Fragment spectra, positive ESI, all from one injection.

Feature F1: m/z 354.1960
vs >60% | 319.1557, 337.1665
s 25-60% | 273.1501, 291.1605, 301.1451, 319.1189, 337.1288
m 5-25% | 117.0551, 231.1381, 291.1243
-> Low-mass fragments fit 117.0551 C5H9O3+. Observed at 240 s.

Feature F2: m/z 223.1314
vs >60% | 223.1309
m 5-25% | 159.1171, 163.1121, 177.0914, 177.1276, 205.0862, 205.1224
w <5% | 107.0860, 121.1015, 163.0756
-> Precursor loses H2O to 205.1224, CH2O2 to 177.1276. Low-mass fragments fit 159.1171 C12H15+, 121.1015 C9H13+. Observed at 242 s.

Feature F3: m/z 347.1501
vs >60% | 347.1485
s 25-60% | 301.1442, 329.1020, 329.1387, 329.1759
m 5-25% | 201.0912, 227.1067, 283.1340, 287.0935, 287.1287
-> Ion formula C19H23O6+; adduct and structure open. This scan alone may not settle the call. Observed at 242 s.
Peaks: m/z 201.0912 C13H13O2+ | m/z 227.1067 C15H15O2+ | m/z 283.1340 C18H19O3+ (loss of CH2O2 + H2O) | m/z 287.0935 C16H15O5+ (loss of C3H8O) | m/z 287.1287 C17H19O4+ (loss of C2H4O2) | m/z 301.1442 C18H21O4+ (loss of CH2O2) | m/z 329.1387 C19H21O5+ (loss of H2O) | m/z 347.1485 C19H23O6+ (precursor)

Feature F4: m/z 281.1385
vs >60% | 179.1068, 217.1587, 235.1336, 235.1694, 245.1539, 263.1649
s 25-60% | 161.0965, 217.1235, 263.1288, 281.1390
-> Ion C15H21O5+, likely [M+H]+ of C15H20O5; structure open. Observed at 244 s.
Peaks: m/z 161.0965 C11H13O+ | m/z 179.1068 C11H15O2+ | m/z 217.1235 C14H17O2+ (loss of CH2O2 + H2O) | m/z 235.1336 C14H19O3+ (loss of CH2O2) | m/z 263.1288 C15H19O4+ (loss of H2O) | m/z 281.1390 C15H21O5+ (precursor)

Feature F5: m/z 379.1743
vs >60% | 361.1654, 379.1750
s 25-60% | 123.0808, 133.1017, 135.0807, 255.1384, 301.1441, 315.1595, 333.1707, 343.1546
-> Tentative composition C20H27O7+. Observed at 245 s.
Peaks: m/z 123.0808 C8H11O+ | m/z 133.1017 C10H13+ | m/z 135.0807 C9H11O+ | m/z 255.1384 C17H19O2+ | m/z 301.1441 C18H21O4+ (loss of C2H6O3) | m/z 315.1595 C19H23O4+ (loss of CH2O2 + H2O) | m/z 333.1707 C19H25O5+ (loss of CH2O2) | m/z 343.1546 C20H23O5+ (loss of 2 H2O) | m/z 361.1654 C20H25O6+ (loss of H2O) | m/z 379.1750 C20H27O7+ (precursor)

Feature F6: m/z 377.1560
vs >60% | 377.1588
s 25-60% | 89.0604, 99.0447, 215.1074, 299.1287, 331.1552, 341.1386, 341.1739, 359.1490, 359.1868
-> Tentative composition C18H26NaO7+. This ion alone may not settle the call. Observed at 247 s.
Peaks: m/z 89.0604 C4H9O2+ | m/z 99.0447 C5H7O2+ | m/z 215.1074 C14H15O2+ | m/z 299.1287 C18H19O4+ (loss of H7NaO3) | m/z 359.1490 C18H24NaO6+ (loss of H2O) | m/z 377.1588 C18H26NaO7+ (precursor)

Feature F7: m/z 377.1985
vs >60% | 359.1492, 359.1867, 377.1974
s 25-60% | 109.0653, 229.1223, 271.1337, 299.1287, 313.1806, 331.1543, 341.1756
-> Ion C21H29O6+, likely [M+H]+ of C21H28O6; structure open. This scan alone may not settle the call. Observed at 248 s.
Peaks: m/z 109.0653 C7H9O+ | m/z 229.1223 C15H17O2+ | m/z 271.1337 C17H19O3+ | m/z 299.1287 C18H19O4+ (loss of C3H10O2) | m/z 313.1806 C20H25O3+ (loss of CH2O2 + H2O) | m/z 331.1543 C19H23O5+ (loss of C2H6O) | m/z 341.1756 C21H25O4+ (loss of 2 H2O) | m/z 359.1867 C21H27O5+ (loss of H2O) | m/z 377.1974 C21H29O6+ (precursor)

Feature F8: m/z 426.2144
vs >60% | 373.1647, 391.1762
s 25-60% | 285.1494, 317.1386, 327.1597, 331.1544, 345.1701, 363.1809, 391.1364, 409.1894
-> Tentative composition C21H32NO8+. Observed at 249 s.
Peaks: m/z 285.1494 C18H21O3+ | m/z 317.1386 C18H21O5+ | m/z 327.1597 C20H23O4+ (loss of CH9NO4) | m/z 331.1544 C19H23O5+ (loss of C2H9NO3) | m/z 345.1701 C20H25O5+ (loss of CH7NO3) | m/z 363.1809 C20H27O6+ (loss of CH5NO2) | m/z 373.1647 C21H25O6+ (loss of 2 H2O + NH3) | m/z 391.1762 C21H27O7+ (loss of H2O + NH3) | m/z 409.1894 C21H29O8+ (loss of NH3)

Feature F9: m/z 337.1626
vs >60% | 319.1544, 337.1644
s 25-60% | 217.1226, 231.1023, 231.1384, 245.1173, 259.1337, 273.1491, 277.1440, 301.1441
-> Ion C18H25O6+, likely [M+H]+ of C18H24O6; structure open. Observed at 250 s.
Peaks: m/z 217.1226 C14H17O2+ | m/z 231.1023 C14H15O3+ | m/z 231.1384 C15H19O2+ | m/z 245.1173 C15H17O3+ (loss of C3H8O3) | m/z 259.1337 C16H19O3+ (loss of C2H6O3) | m/z 273.1491 C17H21O3+ (loss of CH2O2 + H2O) | m/z 277.1440 C16H21O4+ (loss of C2H4O2) | m/z 301.1441 C18H21O4+ (loss of 2 H2O) | m/z 319.1544 C18H23O5+ (loss of H2O) | m/z 337.1644 C18H25O6+ (precursor)

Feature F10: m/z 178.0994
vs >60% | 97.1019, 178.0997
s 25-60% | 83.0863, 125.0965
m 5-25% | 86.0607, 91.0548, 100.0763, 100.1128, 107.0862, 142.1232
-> [M+H]+ of C8H16ClNO; best candidate, uncertain: 8-chlorooctanamide, NC(=O)CCCCCCCCl. Class: Fatty Acyls. Observed at 250 s.
Ranked candidates for C8H16ClNO [M+H]+: 8-chlorooctanamide, NC(=O)CCCCCCCCl, p=64% | none of these, p=36%
Peaks: m/z 83.0863 C6H11+ (loss of C2H6ClNO) | m/z 86.0607 C4H8NO+ (loss of C4H9Cl) | m/z 97.1019 C7H13+ (loss of CH4ClNO) | m/z 100.0763 C5H10NO+ (loss of C3H7Cl) | m/z 100.1128 C6H14N+ (loss of C2H3ClO) | m/z 142.1232 C8H16NO+ (loss of HCl) | m/z 178.0997 C8H17ClNO+ (precursor)

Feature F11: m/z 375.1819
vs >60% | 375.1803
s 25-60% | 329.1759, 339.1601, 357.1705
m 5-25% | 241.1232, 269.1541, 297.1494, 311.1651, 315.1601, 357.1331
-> Ion C21H27O6+, likely [M+H]+ of C21H26O6; structure open. Observed at 253 s.
Ranked candidates for C21H26O6 [M+H]+: 2-Desmethylquassin, COC1=C(C)C2CC(=O)OC3CC4C(C)C=C(O)C(=O)C4(C)C(C1=O)C32C, p=14% | COC1=CC(C)C2CC3OC(=O)CC4C(C)=C(O)C(=O)C(C2(C)C1=O)C34C, p=5% | none of these, p=81%
Peaks: m/z 241.1232 C16H17O2+ | m/z 269.1541 C18H21O2+ | m/z 297.1494 C19H21O3+ (loss of C2H6O3) | m/z 311.1651 C20H23O3+ (loss of CH2O2 + H2O) | m/z 315.1601 C19H23O4+ (loss of C2H4O2) | m/z 329.1759 C20H25O4+ (loss of CH2O2) | m/z 339.1601 C21H23O4+ (loss of 2 H2O) | m/z 357.1705 C21H25O5+ (loss of H2O) | m/z 375.1803 C21H27O6+ (precursor)

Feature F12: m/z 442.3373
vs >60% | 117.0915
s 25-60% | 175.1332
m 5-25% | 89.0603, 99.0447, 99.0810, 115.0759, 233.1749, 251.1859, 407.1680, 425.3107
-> [M+NH4]+ of C21H44O8; best candidate, uncertain: PPG (7), CC(O)COC(C)COC(C)COC(C)COC(C)COC(C)COC(C)CO. Class: Organooxygen compounds. Observed at 254 s.
Ranked candidates for C21H44O8 [M+NH4]+: PPG (7), CC(O)COC(C)COC(C)COC(C)COC(C)COC(C)COC(C)CO, p=64% | CC(O)COCC(C)OCC(C)OCC(C)OCC(C)OCC(C)OCC(C)O, p=4% | none of these, p=32%
Peaks: m/z 89.0603 C4H9O2+ | m/z 99.0447 C5H7O2+ | m/z 99.0810 C6H11O+ | m/z 115.0759 C6H11O2+ | m/z 117.0915 C6H13O2+ | m/z 175.1332 C9H19O3+ | m/z 233.1749 C12H25O4+ | m/z 251.1859 C12H27O5+ | m/z 425.3107 C21H45O8+ (loss of NH3)

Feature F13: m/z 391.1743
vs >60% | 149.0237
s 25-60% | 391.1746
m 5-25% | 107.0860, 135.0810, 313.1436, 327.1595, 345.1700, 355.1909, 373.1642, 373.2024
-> Ion C21H27O7+, likely [M+H]+ of C21H26O7; structure open. Observed at 255 s.
Peaks: m/z 107.0860 C8H11+ | m/z 135.0810 C9H11O+ | m/z 149.0237 C8H5O3+ | m/z 313.1436 C19H21O4+ (loss of C2H6O3) | m/z 327.1595 C20H23O4+ (loss of CH2O2 + H2O) | m/z 345.1700 C20H25O5+ (loss of CH2O2) | m/z 373.1642 C21H25O6+ (loss of H2O) | m/z 391.1746 C21H27O7+ (precursor)

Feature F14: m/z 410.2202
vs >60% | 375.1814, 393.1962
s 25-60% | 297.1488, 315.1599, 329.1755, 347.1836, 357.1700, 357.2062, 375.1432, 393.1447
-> Ion C21H32NO7+, likely [M+NH4]+ of C21H28O7; structure open. This scan alone may not settle the call. Observed at 255 s.
Peaks: m/z 297.1488 C19H21O3+ | m/z 315.1599 C19H23O4+ (loss of C2H9NO3) | m/z 329.1755 C20H25O4+ (loss of CH7NO3) | m/z 357.1700 C21H25O5+ (loss of 2 H2O + NH3) | m/z 375.1814 C21H27O6+ (loss of H2O + NH3)

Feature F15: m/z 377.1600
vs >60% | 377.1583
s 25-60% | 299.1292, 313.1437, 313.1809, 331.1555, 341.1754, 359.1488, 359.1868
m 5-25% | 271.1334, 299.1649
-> Ion C20H25O7+, likely [M+H]+ of C20H24O7; structure open. Observed at 257 s.
Ranked candidates for C20H24O7 [M+H]+: Shinjudilactone, CC1=CC(=O)C(O)C2(C)C1CC1OC(=O)CC3C(C)C4(O)C(=O)OCC13C42, p=7% | C=C(C)C1CC2OC(O)(C(=C)CC(=O)C=C(C)CC3OC(=O)C24OC34)C1O, p=5% | none of these, p=88%
Peaks: m/z 271.1334 C17H19O3+ | m/z 299.1292 C18H19O4+ (loss of C2H6O3) | m/z 299.1649 C19H23O3+ (loss of CH2O4) | m/z 313.1437 C19H21O4+ (loss of CH2O2 + H2O) | m/z 331.1555 C19H23O5+ (loss of CH2O2) | m/z 359.1488 C20H23O6+ (loss of H2O) | m/z 377.1583 C20H25O7+ (precursor)

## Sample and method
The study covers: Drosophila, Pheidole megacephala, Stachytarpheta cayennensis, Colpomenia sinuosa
Mass spectrometer: Q Exactive
Sample metadata: method: C18 reverse phase, positive mode, Q Exactive; extract: methanol (100%); material: seawater dissolved organic matter; latitude and longitude as deposited: 21.59 N, 157.96 W
Study: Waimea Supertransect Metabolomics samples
